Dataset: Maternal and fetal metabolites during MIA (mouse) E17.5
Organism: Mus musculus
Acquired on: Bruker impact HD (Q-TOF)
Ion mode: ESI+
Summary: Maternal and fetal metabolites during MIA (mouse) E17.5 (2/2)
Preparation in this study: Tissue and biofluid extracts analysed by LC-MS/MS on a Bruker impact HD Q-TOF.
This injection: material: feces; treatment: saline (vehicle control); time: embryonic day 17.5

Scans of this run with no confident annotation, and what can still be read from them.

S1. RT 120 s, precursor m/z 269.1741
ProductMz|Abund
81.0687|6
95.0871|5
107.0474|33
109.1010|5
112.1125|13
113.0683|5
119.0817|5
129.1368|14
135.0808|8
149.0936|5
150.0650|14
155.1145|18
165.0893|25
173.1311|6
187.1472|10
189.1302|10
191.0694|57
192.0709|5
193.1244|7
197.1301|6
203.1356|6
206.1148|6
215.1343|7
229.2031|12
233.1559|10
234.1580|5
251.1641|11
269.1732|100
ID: C15H25O4+; most likely C15H24O4 as [M+H]+. No structure assigned. Some main peaks are unassigned, so the spectrum may be mixed.

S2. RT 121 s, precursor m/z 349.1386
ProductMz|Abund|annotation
123.0488|22|
145.0775|24|
162.0545|41|C9H8NO2+
168.0762|23|C9H12O3+•
171.0931|27|
180.0816|31|
205.0894|30|
213.0906|31|C14H13O2+
226.1086|29|C14H14N2O+•
236.0649|25|
254.0772|75|C12H14O6+•
255.0910|32|
258.1049|25|
269.1711|49|
271.1020|46|C12H17NO6+•
283.0927|23|C12H15N2O6+ (C5H6 lost)
284.0984|23|C12H16N2O6+•
285.1236|29|C16H17N2O3+ (CH2O2 + H2O lost)
286.1098|28|
291.1339|27|C15H19N2O4+ (C2H2O2 lost)
309.1613|28|
331.0812|26|
331.1281|100|C17H19N2O5+ (H2O lost)
331.1917|26|
332.1305|33|
347.1656|51|
347.2206|50|
349.1421|48|
ID: Best ion formula, uncertain: C17H21N2O6+. (p = 0.60)

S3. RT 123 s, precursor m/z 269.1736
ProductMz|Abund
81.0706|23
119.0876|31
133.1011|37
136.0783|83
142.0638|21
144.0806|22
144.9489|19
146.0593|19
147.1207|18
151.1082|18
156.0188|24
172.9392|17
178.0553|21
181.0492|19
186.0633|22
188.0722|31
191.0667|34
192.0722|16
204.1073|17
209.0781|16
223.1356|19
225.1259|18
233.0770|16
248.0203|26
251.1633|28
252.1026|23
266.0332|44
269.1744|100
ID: Best ion formula, uncertain: C15H25O4+. Some main peaks are unassigned, so the spectrum may be mixed.

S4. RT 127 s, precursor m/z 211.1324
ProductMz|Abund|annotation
87.0474|2|
93.0704|6|C7H9+
105.0382|2|
105.0696|4|C8H9+
107.0872|3|
109.1021|4|
110.0632|2|
119.0873|2|
123.0425|2|C7H7O2+ (C5H12O lost)
130.0886|2|
131.0827|2|
133.0995|25|C10H13+ (C2H6O3 lost)
134.1030|2|
137.0641|2|
147.1178|7|
148.1139|2|
150.9705|2|
151.1101|29|C10H15O+ (piece *C1CCC(=O)C1CC=CCC)
151.1859|2|
152.1113|4|
155.0704|13|C8H11O3+ (piece *CC1C(=O)CCC1CC(=O)O)
156.0717|3|
165.1282|3|
175.1116|9|C12H15O+ (2 H2O lost)
193.1216|36|C12H17O2+ (H2O lost)
194.1231|5|
197.0799|2|
211.1314|100|C12H19O3+ precursor
ID: Likely Jasmonic acid, CCC=CCC1C(=O)CCC1CC(=O)O (C12H18O3, [M+H]+). (p = 0.79).
Chance of each structure for C12H18O3 [M+H]+: Jasmonic acid, CCC=CCC1C(=O)CCC1CC(=O)O (0.79); not listed (0.21)

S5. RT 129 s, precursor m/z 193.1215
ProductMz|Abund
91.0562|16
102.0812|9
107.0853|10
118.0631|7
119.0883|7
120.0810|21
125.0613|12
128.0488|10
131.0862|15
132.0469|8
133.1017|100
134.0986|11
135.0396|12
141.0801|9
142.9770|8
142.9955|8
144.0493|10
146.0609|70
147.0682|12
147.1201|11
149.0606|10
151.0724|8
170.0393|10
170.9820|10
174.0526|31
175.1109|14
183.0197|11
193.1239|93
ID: Precursor loses H2O to 175.1109. By mass alone: 133.1017 C10H13+, 120.0810 C8H10N+, 107.0853 C8H11+.

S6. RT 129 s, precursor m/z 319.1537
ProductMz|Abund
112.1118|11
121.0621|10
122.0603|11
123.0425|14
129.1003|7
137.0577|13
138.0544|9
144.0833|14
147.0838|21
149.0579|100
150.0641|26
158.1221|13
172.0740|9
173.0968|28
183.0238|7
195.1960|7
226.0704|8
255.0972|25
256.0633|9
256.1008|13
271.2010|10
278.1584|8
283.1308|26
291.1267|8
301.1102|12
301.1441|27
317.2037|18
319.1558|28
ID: C18H23O5+; most likely C18H22O5 as [M+H]+. No structure assigned.

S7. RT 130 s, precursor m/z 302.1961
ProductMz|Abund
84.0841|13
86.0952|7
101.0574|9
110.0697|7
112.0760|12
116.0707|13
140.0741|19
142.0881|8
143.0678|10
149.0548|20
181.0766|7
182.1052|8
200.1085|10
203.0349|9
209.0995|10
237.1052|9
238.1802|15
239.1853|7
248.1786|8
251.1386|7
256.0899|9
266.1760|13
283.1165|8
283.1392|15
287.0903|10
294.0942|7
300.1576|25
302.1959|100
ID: Precursor loses CH2O2 + H2O to 238.1802. By mass alone: 116.0707 C5H10NO2+, 112.0760 C6H10NO+, 86.0952 C5H12N+.

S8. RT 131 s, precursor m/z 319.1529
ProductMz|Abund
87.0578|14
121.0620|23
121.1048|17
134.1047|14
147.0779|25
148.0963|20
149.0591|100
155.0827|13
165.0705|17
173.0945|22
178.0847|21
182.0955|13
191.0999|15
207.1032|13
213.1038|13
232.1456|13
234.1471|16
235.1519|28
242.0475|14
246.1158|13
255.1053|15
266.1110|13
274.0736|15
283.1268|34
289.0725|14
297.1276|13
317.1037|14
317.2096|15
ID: The ion is C18H23O5+. This scan alone may not settle the call. Some main peaks are unassigned, so the spectrum may be mixed.

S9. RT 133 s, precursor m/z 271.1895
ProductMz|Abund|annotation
81.0700|5|C6H9+
105.0669|5|
107.0841|13|C8H11+
115.0544|6|C9H7+
115.0783|6|
119.0831|11|
120.0869|6|
121.1051|5|
123.1129|7|
125.0934|6|
133.1043|10|
135.1125|5|
147.1158|6|C11H15+
161.1318|5|C12H17+
163.1449|6|
173.1326|9|C13H17+ (C2H10O4 lost)
175.1130|5|
175.1471|8|C13H19+ (C2H8O4 lost)
176.1517|6|
179.1553|5|
217.1584|11|C15H21O+ (3 H2O lost)
223.1695|65|C14H23O2+ (CH4O2 lost)
224.1734|10|
235.1693|100|C15H23O2+ (2 H2O lost)
236.1716|8|
241.1764|12|
253.1103|5|
253.1781|41|C15H25O3+ (H2O lost)
ID: C15H27O4+; most likely C15H26O4 as [M+H]+. No structure assigned. (p = 0.80)

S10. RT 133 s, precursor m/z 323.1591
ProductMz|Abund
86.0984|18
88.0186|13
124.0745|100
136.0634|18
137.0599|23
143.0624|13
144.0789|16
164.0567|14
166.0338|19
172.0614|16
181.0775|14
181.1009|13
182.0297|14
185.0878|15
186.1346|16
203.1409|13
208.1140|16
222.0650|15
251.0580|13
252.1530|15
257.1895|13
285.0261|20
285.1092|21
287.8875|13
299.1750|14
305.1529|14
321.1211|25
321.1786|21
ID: Best ion formula, uncertain: C16H23N2O5+. This scan alone may not settle the call.

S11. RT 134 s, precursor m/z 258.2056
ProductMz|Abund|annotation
95.0632|1|
97.0882|1|
111.0458|1|
119.0859|1|
137.0834|1|
153.0123|1|
156.8048|1|
176.0716|1|
177.0305|1|
181.0581|1|
184.0745|1|
192.0526|1|
212.1649|1|
222.1840|10|C14H24NO+ (2 H2O lost)
223.1897|2|
225.1382|1|
236.2712|1|
239.0323|1|
240.1377|1|
240.1957|29|C14H26NO2+ (H2O lost)
240.2934|1|
241.1971|4|
242.1952|1|
244.0481|1|
244.1200|1|
246.2485|1|
251.1422|1|
258.2052|100|C14H28NO3+ precursor
ID: C14H28NO3+; most likely C14H27NO3 as [M+H]+. No structure assigned. This scan alone may not settle the call. (p = 0.75)

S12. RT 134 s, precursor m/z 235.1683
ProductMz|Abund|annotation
93.0692|2|C7H9+
95.0853|5|C7H11+
105.0690|5|C8H9+
107.0853|6|C8H11+
119.0848|6|C9H11+
121.1008|11|C9H13+
123.0810|2|C8H11O+
133.0793|2|
133.1016|5|C10H13+
135.1157|7|C10H15+
137.0975|3|
145.1000|4|C11H13+ (C4H10O2 lost)
146.1078|2|C11H14+•
147.1153|3|C11H15+ (C4H8O2 lost)
153.0913|2|C9H13O2+ (C6H10 lost)
159.1154|2|C12H15+ (C3H8O2 lost)
163.1148|3|
173.1290|5|
175.1109|2|C12H15O+ (C3H8O lost)
175.1488|12|
176.1550|3|
189.1616|4|C14H21+ (CH2O2 lost)
190.1337|3|C13H18O+•
191.1444|4|
205.0113|2|
217.1603|16|
218.1648|2|
235.1685|100|C15H23O2+ precursor
ID: The ion is C15H23O2+. (p = 1.00)

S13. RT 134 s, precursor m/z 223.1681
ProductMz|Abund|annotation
77.0387|3|C6H5+
79.0535|2|C6H7+
81.0698|5|C6H9+
95.0853|27|C7H11+
96.0794|2|
99.0791|4|C6H11O+
107.0856|6|C8H11+
109.1005|7|C8H13+
115.0754|2|C6H11O2+
123.1158|12|C9H15+
131.0863|2|
135.0835|2|
141.0901|5|C8H13O2+ (C6H10 lost)
141.9749|3|
147.0255|3|
159.9698|4|
161.1291|6|
163.1106|4|C11H15O+ (C3H8O lost)
163.1475|12|C12H19+ (C2H4O2 lost)
164.0682|4|
167.1169|4|
177.1387|3|
177.1633|5|C13H21+ (CH2O2 lost)
187.1469|3|C14H19+ (2 H2O lost)
199.0898|3|
205.1559|10|
214.1225|4|
223.1676|100|C14H23O2+ precursor
ID: C14H23O2+; most likely C14H22O2 as [M+H]+. No structure assigned. (p = 0.84)

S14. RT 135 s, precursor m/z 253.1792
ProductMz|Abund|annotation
83.0857|7|C6H11+
95.0852|12|C7H11+
96.0863|5|
107.0870|5|
111.0835|10|
119.0867|10|
123.1161|7|C9H15+
133.1014|14|C10H13+
135.1158|8|C10H15+
136.1177|5|
147.1177|9|
151.1110|6|C10H15O+
162.1003|5|
173.1271|6|
175.1141|5|
175.1476|8|C13H19+ (C2H6O3 lost)
191.1376|9|
195.1401|4|
199.1426|8|
205.1564|5|C14H21O+ (CH4O2 lost)
217.1572|21|C15H21O+ (2 H2O lost)
223.1667|47|C14H23O2+ (CH2O lost)
224.1705|4|
235.1687|100|C15H23O2+ (H2O lost)
236.0359|9|
236.0695|5|
236.1709|24|
253.1779|45|C15H25O3+ precursor
ID: C15H25O3+; most likely C15H24O3 as [M+H]+. No structure assigned. (p = 0.88)

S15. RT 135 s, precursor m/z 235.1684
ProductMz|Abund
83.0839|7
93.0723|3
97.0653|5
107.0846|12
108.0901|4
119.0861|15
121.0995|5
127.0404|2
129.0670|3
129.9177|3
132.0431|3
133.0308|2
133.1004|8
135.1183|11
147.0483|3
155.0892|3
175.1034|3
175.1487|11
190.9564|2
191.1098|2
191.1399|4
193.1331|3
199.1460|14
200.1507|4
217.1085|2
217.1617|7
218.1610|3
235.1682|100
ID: Precursor loses 2 H2O to 199.1460. By mass alone: 133.1004 C10H13+, 119.0861 C9H11+, 107.0846 C8H11+, 97.0653 C6H9O+.

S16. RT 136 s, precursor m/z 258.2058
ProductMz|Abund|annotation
109.0958|1|
111.0839|1|
121.0636|1|C8H9O+
137.0541|1|
145.1007|1|
146.1692|1|
154.0631|1|
160.0368|1|
183.0193|1|
187.0784|1|
187.0949|1|
197.0253|1|
208.1145|1|
222.1835|6|C14H24NO+ (2 H2O lost)
237.1388|1|
239.1396|1|
240.1136|1|
240.1954|20|C14H26NO2+ (H2O lost)
241.1985|3|
246.0852|1|
258.2060|100|C14H28NO3+ precursor
ID: C14H28NO3+; most likely C14H27NO3 as [M+H]+. No structure assigned. This scan alone may not settle the call. (p = 0.79)

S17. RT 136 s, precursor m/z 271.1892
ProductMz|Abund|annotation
81.0693|6|C6H9+
93.0706|6|C7H9+
95.0847|7|C7H11+
107.0823|7|
115.0753|6|C6H11O2+
119.0836|15|
121.1001|9|C9H13+
133.1020|6|
135.1145|7|
137.0979|7|
141.0874|4|
163.1528|7|
175.1483|15|C13H19+ (C2H8O4 lost)
199.1478|7|C15H19+ (H8O4 lost)
205.1577|8|C14H21O+ (CH6O3 lost)
217.1597|5|
218.1564|6|
223.1673|58|C14H23O2+ (CH4O2 lost)
224.1681|13|
227.2206|5|
235.0929|4|
235.1684|100|C15H23O2+ (2 H2O lost)
236.1708|15|
241.1810|12|
247.0639|5|
252.0926|6|
253.1780|42|C15H25O3+ (H2O lost)
271.1900|11|C15H27O4+ precursor
ID: C15H27O4+; most likely C15H26O4 as [M+H]+. No structure assigned. (p = 0.80)

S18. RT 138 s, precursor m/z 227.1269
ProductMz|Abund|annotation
105.0705|3|
107.0851|5|C8H11+
117.0703|3|
119.0837|5|
121.1010|97|C9H13+
122.1037|7|
128.9520|3|
130.0668|4|
131.0796|3|
133.0947|3|
135.1141|9|
145.1036|10|
149.0932|7|
150.0978|6|
163.1113|54|C11H15O+ (CH2O2 + H2O lost)
164.1092|7|
167.1097|4|
168.1123|4|
173.0962|4|C12H13O+ (3 H2O lost)
181.1219|24|C11H17O2+ (CH2O2 lost)
182.1191|4|
191.1068|46|C12H15O2+ (2 H2O lost)
192.1115|5|
197.0479|4|
208.0942|4|
209.1185|32|
218.0746|5|
227.1280|100|C12H19O4+ precursor
ID: C12H19O4+; most likely C12H18O4 as [M+H]+. No structure assigned. This scan alone may not settle the call. (p = 0.71).
Chance of each structure for C12H18O4 [M+H]+: 3,7-Dimethyl-2E,6E-decadien-1,10-dioic acid, CC(=CC(=O)O)CCC=C(C)CCC(=O)O (0.12); 3,7-dimethyldeca-2,7-dienedioic acid, CC(=CCC(=O)O)CCCC(C)=CC(=O)O (0.03); not listed (0.85)

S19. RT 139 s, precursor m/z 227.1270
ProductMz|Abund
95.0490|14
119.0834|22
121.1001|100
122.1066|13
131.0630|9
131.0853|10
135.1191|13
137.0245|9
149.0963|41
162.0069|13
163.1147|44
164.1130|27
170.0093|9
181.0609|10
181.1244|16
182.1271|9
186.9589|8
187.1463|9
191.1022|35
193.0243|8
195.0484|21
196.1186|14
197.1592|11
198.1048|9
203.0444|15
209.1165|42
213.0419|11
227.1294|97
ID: Precursor loses H2O to 209.1165. By mass alone: 149.0963 C10H13O+, 121.1001 C9H13+.
